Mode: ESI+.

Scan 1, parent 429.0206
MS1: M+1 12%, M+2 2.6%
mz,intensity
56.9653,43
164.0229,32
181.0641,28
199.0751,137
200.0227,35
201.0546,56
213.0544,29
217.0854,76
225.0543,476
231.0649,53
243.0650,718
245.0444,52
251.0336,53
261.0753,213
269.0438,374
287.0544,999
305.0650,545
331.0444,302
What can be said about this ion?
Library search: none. Tentative formulas, best first: C16H14O12P+ (score 0.46, explains 97%); C10H15N4O11P2+ (score 0.30, explains 97%); C18H14KO10+ (score 0.10, explains 97%). Neutral losses: H3PO4 to 331.0444. Retention time: 8.9 min. CE 35.

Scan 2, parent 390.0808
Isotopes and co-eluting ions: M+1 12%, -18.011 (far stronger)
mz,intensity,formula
56.9656,57,
125.1075,42,C7H13N2+
182.0339,53,
199.0752,163,
200.0230,49,C6H7N3O3P+ (loss of C6H10N2O5)
201.0551,84,
217.0856,175,
219.0653,67,C6H12N4O3P+ (loss of C6H5NO5)
225.0540,539,
231.0659,74,
243.0650,969,C8H12N4O3P+ (loss of C4H5NO5)
245.0450,63,
261.0754,337,C8H14N4O4P+ (loss of C4H3NO4)
266.0819,43,
269.0438,433,
287.0546,999,C9H12N4O5P+ (loss of C3H5NO3)
305.0652,678,C9H14N4O6P+ (loss of C3H3NO2)
331.0444,296,C10H12N4O7P+ (loss of C2H5NO)
What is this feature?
Best ion formula, uncertain: C12H17N5O8P+. This ion alone may not settle the call. Retention time: 8.7 min. CE 35.

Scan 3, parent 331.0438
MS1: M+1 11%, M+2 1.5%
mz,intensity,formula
56.9654,164,
125.1071,132,
146.0122,108,
164.0226,111,C3H7N3O3P+ (loss of C7H5NO4)
172.0277,106,
181.0642,138,
199.0752,347,
200.0229,96,C6H7N3O3P+ (loss of C4H5NO4)
201.0543,126,
213.0545,112,
217.0854,111,
225.0542,999,
243.0651,749,C8H12N4O3P+ (loss of C2O4)
251.0330,143,
261.0757,134,
269.0440,452,C9H10N4O4P+ (loss of CH2O3)
287.0542,505,C9H12N4O5P+ (loss of CO2)
305.0654,127,
What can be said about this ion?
Best ion formula, uncertain: C10H12N4O7P+. This ion alone may not settle the call. Retention time: 9.0 min. CE 35.

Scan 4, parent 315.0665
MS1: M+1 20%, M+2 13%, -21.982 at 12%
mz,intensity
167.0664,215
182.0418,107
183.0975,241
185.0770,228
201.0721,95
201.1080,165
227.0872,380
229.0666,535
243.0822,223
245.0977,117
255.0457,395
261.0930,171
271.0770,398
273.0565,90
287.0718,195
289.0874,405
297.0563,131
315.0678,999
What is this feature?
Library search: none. No confident formula. Neutral losses: CO to 287.0718, CO2 to 271.0770, C2H4O2 to 255.0457, C3H2O3 to 229.0666. Retention time: 9.0 min. CE 35.

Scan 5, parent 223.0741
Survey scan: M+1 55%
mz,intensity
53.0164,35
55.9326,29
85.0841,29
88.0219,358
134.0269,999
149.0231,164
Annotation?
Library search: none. No confident formula. Retention time: 8.9 min. CE 35.

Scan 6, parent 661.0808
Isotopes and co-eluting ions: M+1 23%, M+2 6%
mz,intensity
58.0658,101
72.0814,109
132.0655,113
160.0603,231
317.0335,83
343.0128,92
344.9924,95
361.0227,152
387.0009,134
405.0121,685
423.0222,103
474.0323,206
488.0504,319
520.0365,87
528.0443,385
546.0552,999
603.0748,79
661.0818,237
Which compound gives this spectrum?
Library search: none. No confident formula. Small ions: 132.0655 C5H10NO3+, 72.0814 C4H10N+, 58.0658 C3H8N+. Retention time: 8.7 min. CE 35.

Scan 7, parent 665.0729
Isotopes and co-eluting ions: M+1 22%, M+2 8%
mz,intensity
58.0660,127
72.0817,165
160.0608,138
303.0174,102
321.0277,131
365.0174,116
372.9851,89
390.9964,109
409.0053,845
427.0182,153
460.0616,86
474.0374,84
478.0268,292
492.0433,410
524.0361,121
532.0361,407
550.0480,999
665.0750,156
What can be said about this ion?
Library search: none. No confident formula. Small ions: 72.0817 C4H10N+, 58.0660 C3H8N+. Retention time: 8.8 min. CE 35.

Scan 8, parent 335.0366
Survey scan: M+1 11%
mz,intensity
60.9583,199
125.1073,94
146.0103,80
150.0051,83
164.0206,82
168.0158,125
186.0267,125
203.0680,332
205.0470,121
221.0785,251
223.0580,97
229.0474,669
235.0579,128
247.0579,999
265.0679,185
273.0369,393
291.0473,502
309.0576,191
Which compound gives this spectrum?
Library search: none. Tentative formulas, best first: C11H15N2O6S2+ (score 0.08, explains 85%). Neutral losses: CO2 to 291.0473. Small ions: 125.1073 C7H13N2+. Retention time: 8.9 min. CE 35.

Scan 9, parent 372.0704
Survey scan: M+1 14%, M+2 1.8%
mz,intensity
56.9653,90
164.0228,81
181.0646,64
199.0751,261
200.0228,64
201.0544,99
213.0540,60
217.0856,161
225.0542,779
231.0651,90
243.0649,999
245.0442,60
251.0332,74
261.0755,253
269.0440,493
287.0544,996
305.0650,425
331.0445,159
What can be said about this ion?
Reads as calcium adduct ion (CaC12H18N3O8+). Retention time: 9.0 min. CE 35.

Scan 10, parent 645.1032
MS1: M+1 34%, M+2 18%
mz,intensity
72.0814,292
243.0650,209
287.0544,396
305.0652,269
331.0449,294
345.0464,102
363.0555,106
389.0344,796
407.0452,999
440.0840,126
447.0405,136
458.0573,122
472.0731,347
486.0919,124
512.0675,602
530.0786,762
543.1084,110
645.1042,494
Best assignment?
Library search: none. Tentative formulas, best first: C24H25N2O19+ (score 0.08, explains 100%). Small ions: 72.0814 C4H10N+. Retention time: 8.7 min. CE 35.

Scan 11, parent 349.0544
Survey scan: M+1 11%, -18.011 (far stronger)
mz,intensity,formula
56.9656,96,
159.0063,82,
199.0501,81,
199.0752,181,
207.9751,122,C3H3N3O6P+ (loss of C7H11NO2)
217.0859,238,
225.0542,608,
231.0650,143,C7H12N4O3P+ (loss of C3H2O5)
233.0432,447,
243.0649,999,C8H12N4O3P+ (loss of C2H2O5)
259.0226,110,C7H8N4O5P+ (loss of C3H6O3)
261.0378,162,C7H10N4O5P+ (loss of C3H4O3)
261.0753,288,C8H14N4O4P+ (loss of C2O4)
269.0439,460,
287.0544,887,C9H12N4O5P+ (loss of CH2O3)
305.0290,107,C8H10N4O7P+ (loss of C2H4O)
305.0659,519,C9H14N4O6P+ (loss of CO2)
331.0452,146,C10H12N4O7P+ (loss of H2O)
Annotation?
Tentatively Inosine-5'-monophosphate, O=c1nc[nH]c2c1ncn2C1OC(COP(=O)(O)O)C(O)C1O or a related isomer (C10H13N4O8P, [M+H]+). This scan alone may not settle the call. Retention time: 9.0 min. CE 35.
Structure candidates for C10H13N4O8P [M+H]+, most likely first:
- 36% Inosine-5'-monophosphate, O=c1nc[nH]c2c1ncn2C1OC(COP(=O)(O)O)C(O)C1O
- 64% other

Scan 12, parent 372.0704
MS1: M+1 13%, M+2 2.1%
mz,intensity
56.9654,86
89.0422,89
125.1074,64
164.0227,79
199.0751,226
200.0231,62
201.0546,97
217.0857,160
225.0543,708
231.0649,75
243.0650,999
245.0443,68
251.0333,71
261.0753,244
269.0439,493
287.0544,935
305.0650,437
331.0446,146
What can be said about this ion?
Reads as calcium adduct ion (CaC12H18N3O8+). Retention time: 8.6 min. CE 35.

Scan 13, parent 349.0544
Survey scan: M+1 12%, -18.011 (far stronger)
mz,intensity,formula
159.0063,135,
199.0489,134,
199.0748,230,
205.0114,221,
207.9739,220,
217.0858,160,
225.0541,513,
233.0429,661,
243.0647,999,C8H12N4O3P+ (loss of C2H2O5)
259.0223,185,C7H8N4O5P+ (loss of C3H6O3)
261.0383,198,C7H10N4O5P+ (loss of C3H4O3)
261.0749,311,C8H14N4O4P+ (loss of C2O4)
269.0442,431,C9H10N4O4P+ (loss of CH4O4)
278.0030,164,C6H7N4O7P+•
287.0545,913,C9H12N4O5P+ (loss of CH2O3)
305.0279,236,C8H10N4O7P+ (loss of C2H4O)
305.0658,557,C9H14N4O6P+ (loss of CO2)
331.0461,141,C10H12N4O7P+ (loss of H2O)
Which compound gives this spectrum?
Tentatively Inosine-5'-monophosphate, O=c1nc[nH]c2c1ncn2C1OC(COP(=O)(O)O)C(O)C1O or a related isomer (C10H13N4O8P, [M+H]+). This scan alone may not settle the call. Retention time: 8.7 min. CE 35.
Structure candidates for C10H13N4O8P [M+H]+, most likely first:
- 32% Inosine-5'-monophosphate, O=c1nc[nH]c2c1ncn2C1OC(COP(=O)(O)O)C(O)C1O
- 68% other

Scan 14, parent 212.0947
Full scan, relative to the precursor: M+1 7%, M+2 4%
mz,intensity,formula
58.0660,6,C3H8N+ (loss of C4H10O4S)
72.0814,25,C4H10N+ (loss of C3H8O4S)
90.0918,78,C4H12NO+ (loss of C3H6O3S)
123.0111,55,C3H7O3S+ (loss of C4H11NO)
168.0686,35,C5H14NO3S+ (loss of C2H4O)
212.0948,999,C7H18NO4S+ precursor
Best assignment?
The ion is C7H18NO4S+. Retention time: 8.8 min. CE 35.
Structure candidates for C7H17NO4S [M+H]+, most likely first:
- 30% C[N+](C)(CCO)CCCS(=O)(=O)[O-]
- 70% other

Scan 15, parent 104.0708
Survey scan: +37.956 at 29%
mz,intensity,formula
54.9279,35,
57.0343,134,C3H5O+ (loss of CH5NO)
58.0659,188,C3H8N+ (loss of CH2O2)
75.0448,46,C3H7O2+ (loss of CH3N)
86.0605,999,C4H8NO+ (loss of H2O)
104.0710,888,C4H10NO2+ precursor
What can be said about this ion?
[M+H]+ of C4H9NO2; best candidate, uncertain: 3-aminoisobutanoic acid, CC(CN)C(=O)O. Retention time: 8.8 min. CE 35.
Structure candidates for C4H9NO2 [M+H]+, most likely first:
- 62% 3-aminoisobutanoic acid, CC(CN)C(=O)O
- 38% other

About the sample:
Organism or sample type: Mus musculus
Mass spectrometer: Thermo Q Exactive Orbitrap
Treatment: 13C-glucose infusion of dam for 3 hours
Material: maternal serum
Genotype: wild type dam
Time: embryonic day 15
Health: normal pregnancy (euglycemic)
Run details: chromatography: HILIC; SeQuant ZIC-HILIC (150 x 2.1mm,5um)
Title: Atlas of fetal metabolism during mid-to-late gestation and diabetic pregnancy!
